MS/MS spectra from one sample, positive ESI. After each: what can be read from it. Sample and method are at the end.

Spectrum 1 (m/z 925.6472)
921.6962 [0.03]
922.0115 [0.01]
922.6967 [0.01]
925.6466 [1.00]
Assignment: Best ion formula, uncertain: C46H94NaO16+. Another ion of the same compound would help confirm this. tR 7.6 min.

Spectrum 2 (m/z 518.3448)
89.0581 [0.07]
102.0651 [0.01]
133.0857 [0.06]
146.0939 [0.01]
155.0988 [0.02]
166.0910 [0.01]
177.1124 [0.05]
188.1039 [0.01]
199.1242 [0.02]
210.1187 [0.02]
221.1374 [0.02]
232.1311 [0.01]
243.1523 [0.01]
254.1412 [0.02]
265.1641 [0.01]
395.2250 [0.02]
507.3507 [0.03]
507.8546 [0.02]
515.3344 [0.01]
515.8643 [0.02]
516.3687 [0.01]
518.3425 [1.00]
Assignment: Low-mass fragments fit 133.0857 C6H13O3+. Often a marker: 133.0857 (polyethylene glycol unit); isomers are possible. tR 7.5 min.

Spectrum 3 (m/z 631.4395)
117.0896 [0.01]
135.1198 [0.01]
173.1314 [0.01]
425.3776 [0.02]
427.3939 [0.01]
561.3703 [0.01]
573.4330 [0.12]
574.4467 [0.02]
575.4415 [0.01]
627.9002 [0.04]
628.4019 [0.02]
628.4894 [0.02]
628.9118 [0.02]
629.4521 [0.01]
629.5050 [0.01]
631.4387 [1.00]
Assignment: Tentatively CCCCCCCCCCCCCCCCOCCOCCOCCOCCOCCOCCOCCOCC(=O)O or a related isomer (C32H64O10, [M+Na]+). tR 7.7 min.
Candidates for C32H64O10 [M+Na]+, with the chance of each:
  CCCCCCCCCCCCCCCCOCCOCCOCCOCCOCCOCCOCCOCC(=O)O: 0.66
  none of these: 0.34
Peak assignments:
  631.4387: C32H64NaO10+ (precursor)
  427.3939: C30H51O+
  425.3776: C30H49O+
  173.1314: C13H17+

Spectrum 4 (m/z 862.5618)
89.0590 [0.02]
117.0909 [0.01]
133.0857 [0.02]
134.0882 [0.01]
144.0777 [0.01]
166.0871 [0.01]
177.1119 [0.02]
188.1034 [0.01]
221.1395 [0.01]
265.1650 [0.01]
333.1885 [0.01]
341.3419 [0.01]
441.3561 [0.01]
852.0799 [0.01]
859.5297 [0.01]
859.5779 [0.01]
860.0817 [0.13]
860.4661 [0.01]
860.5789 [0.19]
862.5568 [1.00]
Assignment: Low-mass fragments fit 133.0857 C6H13O3+, 89.0590 C4H9O2+. tR 7.8 min.

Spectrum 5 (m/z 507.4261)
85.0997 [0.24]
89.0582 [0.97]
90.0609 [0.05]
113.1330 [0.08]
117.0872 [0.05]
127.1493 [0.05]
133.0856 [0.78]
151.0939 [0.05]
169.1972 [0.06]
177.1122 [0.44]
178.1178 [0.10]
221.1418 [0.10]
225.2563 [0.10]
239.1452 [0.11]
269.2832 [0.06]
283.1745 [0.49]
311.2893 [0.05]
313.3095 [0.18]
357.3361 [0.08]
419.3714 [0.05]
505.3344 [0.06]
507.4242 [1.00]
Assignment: Ion C28H59O7+, likely [M+H]+ of C28H58O7; structure open. Likely class: Organooxygen compounds. tR 7.8 min.
Candidates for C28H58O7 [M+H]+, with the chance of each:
  CCCCCCCCCCCCCCCCOCCOCCOCCOCCOCCOCCO: 0.38
  none of these: 0.62
Peak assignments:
  507.4242: C28H59O7+ (precursor)
  419.3714: C24H51O5+
  357.3361: C22H45O3+
  313.3095: C20H41O2+
  283.1745: C12H27O7+
  269.2832: C18H37O+
  225.2563: C16H33+
  113.1330: C8H17+

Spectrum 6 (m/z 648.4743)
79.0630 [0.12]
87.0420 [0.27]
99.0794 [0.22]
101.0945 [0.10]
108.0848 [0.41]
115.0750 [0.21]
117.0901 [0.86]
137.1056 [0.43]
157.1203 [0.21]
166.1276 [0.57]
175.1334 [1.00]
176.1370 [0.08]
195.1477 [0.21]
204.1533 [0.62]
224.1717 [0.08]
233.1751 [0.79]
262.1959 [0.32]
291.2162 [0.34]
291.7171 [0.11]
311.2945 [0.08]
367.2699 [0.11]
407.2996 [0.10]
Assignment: Low-mass fragments fit 115.0750 C6H11O2+. tR 7.6 min.

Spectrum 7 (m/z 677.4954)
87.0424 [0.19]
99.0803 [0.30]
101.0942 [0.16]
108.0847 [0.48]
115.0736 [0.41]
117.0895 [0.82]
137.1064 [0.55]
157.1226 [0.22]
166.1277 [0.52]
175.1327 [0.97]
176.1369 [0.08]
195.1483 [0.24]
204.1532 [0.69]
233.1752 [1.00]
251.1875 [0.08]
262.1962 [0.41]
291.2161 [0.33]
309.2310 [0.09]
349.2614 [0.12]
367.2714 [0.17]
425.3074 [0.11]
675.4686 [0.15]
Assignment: Low-mass fragments fit 157.1226 C9H17O2+, 137.1064 C8H13N2+, 99.0803 C6H11O+. tR 7.8 min.

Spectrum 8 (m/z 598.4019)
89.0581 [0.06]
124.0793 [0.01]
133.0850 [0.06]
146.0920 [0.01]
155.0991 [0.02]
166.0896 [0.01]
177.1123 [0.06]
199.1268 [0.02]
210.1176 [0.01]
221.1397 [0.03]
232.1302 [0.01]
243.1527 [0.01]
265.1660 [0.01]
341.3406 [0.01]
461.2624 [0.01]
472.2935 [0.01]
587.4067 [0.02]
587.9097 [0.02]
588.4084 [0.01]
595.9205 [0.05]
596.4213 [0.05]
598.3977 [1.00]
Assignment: Low-mass fragments fit 146.0920 C5H12N3O2+. tR 8.0 min.

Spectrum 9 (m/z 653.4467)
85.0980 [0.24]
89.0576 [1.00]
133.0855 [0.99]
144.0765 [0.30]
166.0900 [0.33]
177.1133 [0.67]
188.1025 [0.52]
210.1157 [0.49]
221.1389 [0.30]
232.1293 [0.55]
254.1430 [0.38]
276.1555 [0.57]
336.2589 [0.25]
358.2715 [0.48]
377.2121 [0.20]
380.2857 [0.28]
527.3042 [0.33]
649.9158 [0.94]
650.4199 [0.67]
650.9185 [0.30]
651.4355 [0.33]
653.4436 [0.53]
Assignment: Low-mass fragments fit 144.0765 C5H10N3O2+, 133.0855 C6H13O3+. Often a marker: 133.0855 (polyethylene glycol unit); isomers are possible. tR 8.0 min.

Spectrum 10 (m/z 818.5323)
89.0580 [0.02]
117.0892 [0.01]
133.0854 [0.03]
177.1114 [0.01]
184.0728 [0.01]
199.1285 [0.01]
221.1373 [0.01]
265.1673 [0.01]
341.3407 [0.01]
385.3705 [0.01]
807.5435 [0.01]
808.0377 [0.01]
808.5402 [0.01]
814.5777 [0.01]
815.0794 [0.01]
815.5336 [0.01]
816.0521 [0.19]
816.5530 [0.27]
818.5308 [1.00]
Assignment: Best ion formula, uncertain: C46H77NO9P+. A better scan would help confirm this. tR 7.8 min.

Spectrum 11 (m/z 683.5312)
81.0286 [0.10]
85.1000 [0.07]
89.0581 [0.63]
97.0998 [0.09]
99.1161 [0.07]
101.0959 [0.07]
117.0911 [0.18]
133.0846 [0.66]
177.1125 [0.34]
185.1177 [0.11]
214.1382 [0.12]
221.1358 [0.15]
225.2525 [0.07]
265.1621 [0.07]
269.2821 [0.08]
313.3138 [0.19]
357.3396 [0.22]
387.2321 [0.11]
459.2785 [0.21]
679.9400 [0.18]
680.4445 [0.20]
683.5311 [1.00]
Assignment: Best ion formula, uncertain: C36H75O11+. A better scan would help confirm this. tR 7.7 min.

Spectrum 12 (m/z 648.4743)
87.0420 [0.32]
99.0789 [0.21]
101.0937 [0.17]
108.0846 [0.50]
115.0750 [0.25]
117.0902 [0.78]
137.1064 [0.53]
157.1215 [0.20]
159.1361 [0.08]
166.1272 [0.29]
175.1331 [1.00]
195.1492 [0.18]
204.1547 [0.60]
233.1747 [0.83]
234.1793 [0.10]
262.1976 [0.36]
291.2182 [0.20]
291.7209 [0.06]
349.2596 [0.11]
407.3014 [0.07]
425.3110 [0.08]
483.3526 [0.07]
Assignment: Low-mass fragments fit 137.1064 C8H13N2+, 115.0750 C6H11O2+. tR 7.7 min.

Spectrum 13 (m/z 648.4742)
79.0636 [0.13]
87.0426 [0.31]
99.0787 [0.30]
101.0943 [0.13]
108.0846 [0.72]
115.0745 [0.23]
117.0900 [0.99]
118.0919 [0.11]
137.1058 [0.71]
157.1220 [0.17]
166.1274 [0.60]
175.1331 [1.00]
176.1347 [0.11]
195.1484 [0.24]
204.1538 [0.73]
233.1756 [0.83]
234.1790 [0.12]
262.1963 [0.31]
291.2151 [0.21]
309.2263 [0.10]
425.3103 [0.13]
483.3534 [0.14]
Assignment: Low-mass fragments fit 157.1220 C9H17O2+. tR 7.7 min.

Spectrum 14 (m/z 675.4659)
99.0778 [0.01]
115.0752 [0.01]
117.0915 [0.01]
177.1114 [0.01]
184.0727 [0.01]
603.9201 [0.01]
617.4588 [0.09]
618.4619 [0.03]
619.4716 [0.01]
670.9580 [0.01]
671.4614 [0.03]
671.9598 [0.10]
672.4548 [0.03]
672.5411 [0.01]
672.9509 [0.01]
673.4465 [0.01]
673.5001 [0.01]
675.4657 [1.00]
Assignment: Low-mass fragments fit 117.0915 C6H13O2+, 115.0752 C6H11O2+. tR 7.7 min.

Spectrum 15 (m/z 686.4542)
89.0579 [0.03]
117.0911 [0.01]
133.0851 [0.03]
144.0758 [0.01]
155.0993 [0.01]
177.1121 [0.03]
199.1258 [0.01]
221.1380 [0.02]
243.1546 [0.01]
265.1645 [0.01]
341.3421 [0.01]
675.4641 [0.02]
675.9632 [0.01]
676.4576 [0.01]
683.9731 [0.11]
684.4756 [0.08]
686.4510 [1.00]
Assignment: Low-mass fragments fit 144.0758 C5H10N3O2+, 117.0911 C6H13O2+. tR 7.9 min.

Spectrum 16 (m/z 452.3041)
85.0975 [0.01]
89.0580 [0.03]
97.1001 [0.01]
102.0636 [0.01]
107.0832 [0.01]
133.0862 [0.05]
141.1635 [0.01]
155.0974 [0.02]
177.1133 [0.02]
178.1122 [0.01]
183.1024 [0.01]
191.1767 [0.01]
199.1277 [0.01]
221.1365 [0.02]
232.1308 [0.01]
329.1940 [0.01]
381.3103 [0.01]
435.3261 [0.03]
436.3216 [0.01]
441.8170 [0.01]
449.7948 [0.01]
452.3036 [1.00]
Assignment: Low-mass fragments fit 141.1635 C10H21+, 133.0862 C6H13O3+. Often a marker: 133.0862 (polyethylene glycol unit); isomers are possible. tR 7.6 min.

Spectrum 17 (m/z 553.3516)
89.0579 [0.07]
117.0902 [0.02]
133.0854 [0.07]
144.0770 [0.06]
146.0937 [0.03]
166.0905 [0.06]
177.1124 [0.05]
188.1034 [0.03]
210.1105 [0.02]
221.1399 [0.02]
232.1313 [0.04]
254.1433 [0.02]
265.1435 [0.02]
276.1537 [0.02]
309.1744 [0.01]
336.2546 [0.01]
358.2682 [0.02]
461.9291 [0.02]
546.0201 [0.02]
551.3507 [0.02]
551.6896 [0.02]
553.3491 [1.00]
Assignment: Best ion formula, uncertain: C32H50NaO6+. A better scan would help confirm this. tR 7.8 min.

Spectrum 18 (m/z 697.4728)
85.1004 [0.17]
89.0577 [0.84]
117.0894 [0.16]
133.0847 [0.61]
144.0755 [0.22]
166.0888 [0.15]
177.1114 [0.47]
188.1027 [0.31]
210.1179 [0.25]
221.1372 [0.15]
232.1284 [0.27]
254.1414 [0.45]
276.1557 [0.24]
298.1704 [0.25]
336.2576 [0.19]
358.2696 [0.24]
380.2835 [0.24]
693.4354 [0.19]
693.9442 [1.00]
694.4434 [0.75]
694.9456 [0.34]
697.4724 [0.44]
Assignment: Low-mass fragments fit 85.1004 C6H13+. tR 7.9 min.

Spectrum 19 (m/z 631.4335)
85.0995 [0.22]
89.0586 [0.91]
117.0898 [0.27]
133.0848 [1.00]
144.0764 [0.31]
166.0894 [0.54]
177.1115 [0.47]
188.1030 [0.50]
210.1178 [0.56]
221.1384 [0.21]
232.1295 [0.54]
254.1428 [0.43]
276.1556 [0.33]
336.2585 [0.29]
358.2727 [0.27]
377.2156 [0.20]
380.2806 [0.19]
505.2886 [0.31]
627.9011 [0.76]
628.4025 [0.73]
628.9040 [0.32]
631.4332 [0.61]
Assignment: Low-mass fragments fit 144.0764 C5H10N3O2+. tR 8.0 min.

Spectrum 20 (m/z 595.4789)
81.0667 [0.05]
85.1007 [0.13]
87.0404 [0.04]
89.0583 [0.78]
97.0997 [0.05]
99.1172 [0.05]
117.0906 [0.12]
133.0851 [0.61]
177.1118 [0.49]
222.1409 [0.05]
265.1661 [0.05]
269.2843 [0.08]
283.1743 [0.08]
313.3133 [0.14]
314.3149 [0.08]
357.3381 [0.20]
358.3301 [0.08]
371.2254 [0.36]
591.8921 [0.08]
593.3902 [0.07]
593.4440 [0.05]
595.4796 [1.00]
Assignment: Ion C32H67O9+, likely [M+H]+ of C32H66O9; structure open. Likely class: Organooxygen compounds. tR 7.7 min.
Candidates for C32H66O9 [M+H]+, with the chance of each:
  CCCCCCCCCCCCCCCCOCCOCCOCCOCCOCCOCCOCCOCCO: 0.45
  none of these: 0.55
Peak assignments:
  595.4796: C32H67O9+ (precursor)
  371.2254: C16H35O9+
  283.1743: C12H27O7+
  269.2843: C18H37O+
  117.0906: C6H13O2+
  99.1172: C7H15+
  85.1007: C6H13+

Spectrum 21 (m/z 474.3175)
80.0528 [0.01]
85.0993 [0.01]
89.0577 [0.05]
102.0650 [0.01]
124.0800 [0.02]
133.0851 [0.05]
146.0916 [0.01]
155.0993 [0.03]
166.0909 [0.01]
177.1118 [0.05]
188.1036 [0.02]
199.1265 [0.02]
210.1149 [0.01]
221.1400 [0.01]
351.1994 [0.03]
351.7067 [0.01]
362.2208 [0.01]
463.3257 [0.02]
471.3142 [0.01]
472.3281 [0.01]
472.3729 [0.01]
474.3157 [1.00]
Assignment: Low-mass fragments fit 146.0916 C5H12N3O2+. tR 7.5 min.

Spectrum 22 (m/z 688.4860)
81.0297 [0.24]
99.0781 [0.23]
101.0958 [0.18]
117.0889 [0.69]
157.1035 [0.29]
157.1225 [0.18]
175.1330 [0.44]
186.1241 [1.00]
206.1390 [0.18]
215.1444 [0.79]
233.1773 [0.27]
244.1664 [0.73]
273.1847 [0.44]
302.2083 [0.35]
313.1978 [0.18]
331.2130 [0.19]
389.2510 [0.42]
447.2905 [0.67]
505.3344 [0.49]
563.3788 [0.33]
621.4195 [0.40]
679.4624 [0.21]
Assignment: Low-mass fragments fit 157.1225 C9H17O2+, 101.0958 C6H13O+. tR 7.8 min.
